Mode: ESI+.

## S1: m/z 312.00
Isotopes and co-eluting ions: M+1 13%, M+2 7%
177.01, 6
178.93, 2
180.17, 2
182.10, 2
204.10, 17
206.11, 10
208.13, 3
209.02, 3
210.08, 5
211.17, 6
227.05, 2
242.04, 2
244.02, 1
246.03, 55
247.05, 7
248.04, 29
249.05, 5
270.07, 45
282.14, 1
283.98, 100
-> Reads as inorganic or metal-containing ion. A better scan would help confirm this. Eluted at 55.5 min. Energy setting: 35.

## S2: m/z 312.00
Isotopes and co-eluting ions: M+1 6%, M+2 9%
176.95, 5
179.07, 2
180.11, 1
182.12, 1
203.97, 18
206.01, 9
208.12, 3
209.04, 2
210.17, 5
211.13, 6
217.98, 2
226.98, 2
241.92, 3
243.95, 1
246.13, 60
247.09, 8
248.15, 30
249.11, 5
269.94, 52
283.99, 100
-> Reads as inorganic or metal-containing ion. A better scan would help confirm this. Eluted at 55.6 min. Energy setting: 35.

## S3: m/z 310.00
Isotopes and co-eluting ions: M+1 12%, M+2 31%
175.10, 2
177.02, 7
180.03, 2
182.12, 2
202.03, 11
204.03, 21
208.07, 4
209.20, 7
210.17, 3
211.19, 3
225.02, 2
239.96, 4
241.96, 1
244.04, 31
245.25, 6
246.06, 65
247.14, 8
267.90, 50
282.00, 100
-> Reads as inorganic or metal-containing ion. A better scan would help confirm this. Eluted at 55.6 min. Energy setting: 35.

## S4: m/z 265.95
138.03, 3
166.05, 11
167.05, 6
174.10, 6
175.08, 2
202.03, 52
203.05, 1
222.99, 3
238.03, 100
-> Reads as inorganic or metal-containing ion. A better scan would help confirm this. Eluted at 55.7 min. Energy setting: 35.

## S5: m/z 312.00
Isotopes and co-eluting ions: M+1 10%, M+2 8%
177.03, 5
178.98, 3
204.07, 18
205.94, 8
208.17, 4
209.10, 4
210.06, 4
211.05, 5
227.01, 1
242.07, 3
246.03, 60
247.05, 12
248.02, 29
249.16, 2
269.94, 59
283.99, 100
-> Reads as inorganic or metal-containing ion. Eluted at 55.5 min. Energy setting: 35.

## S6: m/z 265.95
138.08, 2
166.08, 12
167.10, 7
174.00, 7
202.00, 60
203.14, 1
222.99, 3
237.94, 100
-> Reads as inorganic or metal-containing ion. A better scan would help confirm this. Eluted at 55.5 min. Energy setting: 35.

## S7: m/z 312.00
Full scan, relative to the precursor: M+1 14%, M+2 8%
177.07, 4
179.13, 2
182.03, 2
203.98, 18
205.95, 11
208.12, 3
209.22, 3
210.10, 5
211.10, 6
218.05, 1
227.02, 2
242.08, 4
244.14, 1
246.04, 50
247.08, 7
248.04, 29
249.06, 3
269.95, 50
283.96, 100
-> Reads as inorganic or metal-containing ion. A better scan would help confirm this. Eluted at 55.5 min. Energy setting: 35.

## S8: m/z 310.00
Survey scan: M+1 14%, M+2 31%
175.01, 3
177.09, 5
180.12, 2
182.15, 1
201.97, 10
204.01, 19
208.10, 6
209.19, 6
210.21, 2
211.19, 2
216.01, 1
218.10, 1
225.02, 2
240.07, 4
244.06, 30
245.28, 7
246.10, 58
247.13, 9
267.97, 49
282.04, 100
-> Reads as inorganic or metal-containing ion. A better scan would help confirm this. Eluted at 55.5 min. Energy setting: 35.

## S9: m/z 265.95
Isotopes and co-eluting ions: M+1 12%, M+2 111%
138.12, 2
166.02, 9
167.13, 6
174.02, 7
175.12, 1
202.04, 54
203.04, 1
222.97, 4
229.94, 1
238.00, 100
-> Reads as inorganic or metal-containing ion. A better scan would help confirm this. Eluted at 55.6 min. Energy setting: 35.

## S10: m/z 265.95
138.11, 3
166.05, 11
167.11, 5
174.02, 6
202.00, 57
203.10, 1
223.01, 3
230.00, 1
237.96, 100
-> Reads as inorganic or metal-containing ion. A better scan would help confirm this. Eluted at 55.5 min. Energy setting: 35.

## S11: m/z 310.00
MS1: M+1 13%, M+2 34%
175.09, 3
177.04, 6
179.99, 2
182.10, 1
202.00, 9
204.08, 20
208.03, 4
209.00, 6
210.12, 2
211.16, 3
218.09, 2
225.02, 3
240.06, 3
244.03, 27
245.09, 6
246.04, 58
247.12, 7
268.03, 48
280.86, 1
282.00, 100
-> Reads as inorganic or metal-containing ion. A better scan would help confirm this. Eluted at 55.6 min. Energy setting: 35.

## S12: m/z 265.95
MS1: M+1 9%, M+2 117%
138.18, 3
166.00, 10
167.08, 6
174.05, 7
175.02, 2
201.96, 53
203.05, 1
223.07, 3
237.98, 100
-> Reads as inorganic or metal-containing ion. A better scan would help confirm this. Eluted at 55.6 min. Energy setting: 35.

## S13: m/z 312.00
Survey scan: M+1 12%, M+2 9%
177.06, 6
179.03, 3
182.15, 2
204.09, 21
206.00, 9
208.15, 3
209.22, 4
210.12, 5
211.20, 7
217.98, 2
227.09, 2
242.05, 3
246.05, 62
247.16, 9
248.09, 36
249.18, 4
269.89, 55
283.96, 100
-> Reads as inorganic or metal-containing ion. Eluted at 55.6 min. Energy setting: 35.

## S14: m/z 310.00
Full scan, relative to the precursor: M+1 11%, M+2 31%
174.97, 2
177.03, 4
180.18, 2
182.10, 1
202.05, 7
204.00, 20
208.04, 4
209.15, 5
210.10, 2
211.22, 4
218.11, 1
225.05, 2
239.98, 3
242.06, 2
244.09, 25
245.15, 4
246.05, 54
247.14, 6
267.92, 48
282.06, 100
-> Reads as inorganic or metal-containing ion. A better scan would help confirm this. Eluted at 55.6 min. Energy setting: 35.

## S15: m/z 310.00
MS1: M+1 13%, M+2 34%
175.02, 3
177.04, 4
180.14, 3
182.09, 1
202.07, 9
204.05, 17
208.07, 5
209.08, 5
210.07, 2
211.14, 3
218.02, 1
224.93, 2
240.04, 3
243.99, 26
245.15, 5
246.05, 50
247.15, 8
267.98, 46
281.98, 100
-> Reads as inorganic or metal-containing ion. A better scan would help confirm this. Eluted at 55.6 min. Energy setting: 35.

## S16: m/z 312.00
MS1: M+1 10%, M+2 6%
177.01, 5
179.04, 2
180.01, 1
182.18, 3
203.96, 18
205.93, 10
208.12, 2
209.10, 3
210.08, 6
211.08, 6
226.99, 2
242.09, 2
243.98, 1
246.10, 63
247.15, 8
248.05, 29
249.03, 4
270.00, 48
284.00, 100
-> Reads as inorganic or metal-containing ion. A better scan would help confirm this. Eluted at 55.6 min. Energy setting: 35.

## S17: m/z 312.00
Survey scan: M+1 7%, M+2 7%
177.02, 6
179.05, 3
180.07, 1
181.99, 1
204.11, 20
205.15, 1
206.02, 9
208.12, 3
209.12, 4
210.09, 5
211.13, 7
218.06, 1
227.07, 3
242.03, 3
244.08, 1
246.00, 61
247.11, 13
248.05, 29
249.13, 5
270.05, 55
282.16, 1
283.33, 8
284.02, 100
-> Reads as inorganic or metal-containing ion. A better scan would help confirm this. Eluted at 55.6 min. Energy setting: 35.

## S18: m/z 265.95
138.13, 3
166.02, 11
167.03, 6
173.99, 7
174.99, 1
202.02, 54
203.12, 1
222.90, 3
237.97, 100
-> Reads as inorganic or metal-containing ion. A better scan would help confirm this. Eluted at 55.6 min. Energy setting: 35.

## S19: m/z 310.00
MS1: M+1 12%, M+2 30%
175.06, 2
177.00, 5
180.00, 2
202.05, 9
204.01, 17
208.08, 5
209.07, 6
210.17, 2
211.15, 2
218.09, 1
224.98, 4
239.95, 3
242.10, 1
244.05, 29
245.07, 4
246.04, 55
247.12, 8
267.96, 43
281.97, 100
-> Reads as inorganic or metal-containing ion. A better scan would help confirm this. Eluted at 55.5 min. Energy setting: 35.

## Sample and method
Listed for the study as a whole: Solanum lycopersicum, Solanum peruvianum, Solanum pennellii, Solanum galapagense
Mass spectrometer: LTQ-FT (Thermo Fisher Scientific)
This injection: tissue: fruit; organism: Solanum lycopersicum; cultivar: Micro-Tom
Data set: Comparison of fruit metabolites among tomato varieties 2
